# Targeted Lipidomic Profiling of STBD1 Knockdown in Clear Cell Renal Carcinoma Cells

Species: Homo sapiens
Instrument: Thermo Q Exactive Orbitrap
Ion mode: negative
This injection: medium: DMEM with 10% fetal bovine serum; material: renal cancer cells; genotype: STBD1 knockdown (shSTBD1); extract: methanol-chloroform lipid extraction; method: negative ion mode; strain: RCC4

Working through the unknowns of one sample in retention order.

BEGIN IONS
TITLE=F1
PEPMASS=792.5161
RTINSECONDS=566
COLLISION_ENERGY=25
147.010 11
281.248 11 C18H33O2-
284.268 10
303.234 100 C20H31O2-
331.264 14 C22H35O2-
438.299 10
575.358 18
575.437 20
621.198 9
724.531 40
END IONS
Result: Best ion formula, uncertain: C42H76NNaO9P-. Another ion of the same compound would help confirm this. Estimated probability 0.66.

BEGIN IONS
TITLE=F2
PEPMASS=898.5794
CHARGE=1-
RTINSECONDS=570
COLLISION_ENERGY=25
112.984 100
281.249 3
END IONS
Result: Composition C46H86NNaO12P-; not identified further. Another ion of the same compound would help confirm this.

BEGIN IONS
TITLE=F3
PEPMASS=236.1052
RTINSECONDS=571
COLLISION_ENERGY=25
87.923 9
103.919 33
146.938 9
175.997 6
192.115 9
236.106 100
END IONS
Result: Reads as inorganic or metal-containing ion. Estimated probability 0.80. The spectrum may be mixed.

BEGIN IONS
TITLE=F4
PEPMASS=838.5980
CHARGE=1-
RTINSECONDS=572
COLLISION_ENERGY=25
255.233 100 C16H31O2-
257.227 8 C19H29-
281.249 5 C18H33O2-
301.218 37 C20H29O2-
303.233 8 C20H31O2-
305.250 6
329.248 5 C22H33O2-
494.364 6
540.367 6 C26H55NO8P-
778.587 60 C46H83O7P-•
END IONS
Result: C47H85NO9P-; most likely C46H84NO7P as [M+HCOO]-. No structure assigned. Likely class: Glycerophospholipids. This scan alone may not settle the call. Estimated probability 0.88.

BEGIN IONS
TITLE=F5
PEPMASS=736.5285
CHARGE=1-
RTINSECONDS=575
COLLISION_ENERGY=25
259.243 6 C19H31-
291.234 5
303.233 100 C20H31O2-
410.966 5
432.288 6 C22H43NO5P-
450.300 16
565.669 5
565.826 5
643.955 5
736.526 19 precursor
END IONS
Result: Best ion formula, uncertain: C42H75NO7P-.

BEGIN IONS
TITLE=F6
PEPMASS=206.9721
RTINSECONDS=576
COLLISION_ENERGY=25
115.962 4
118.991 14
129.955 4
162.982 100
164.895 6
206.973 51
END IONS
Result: Reads as inorganic or metal-containing ion. Estimated probability 0.80.

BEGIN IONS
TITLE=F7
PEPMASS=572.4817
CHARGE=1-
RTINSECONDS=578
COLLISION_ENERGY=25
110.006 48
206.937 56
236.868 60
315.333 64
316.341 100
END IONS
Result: Best ion formula, uncertain: C34H67ClNO3-. Another ion of the same compound would help confirm this. Much of the strong signal is not assigned to this ion.

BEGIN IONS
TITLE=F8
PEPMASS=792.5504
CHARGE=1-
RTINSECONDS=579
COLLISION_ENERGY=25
255.233 100 C16H31O2-
269.248 64 C17H33O2-
281.249 34 C18H33O2-
303.235 24
305.249 18 C20H33O2-
328.236 14
331.264 72 C22H35O2-
357.280 69 C24H37O2-
732.554 29
792.550 34 precursor
END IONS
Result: Tentatively the lipid PE 38:2 (C43H82NO8P, [M+Na-2H]-). Another ion of the same compound would help confirm this. Estimated probability 0.60.
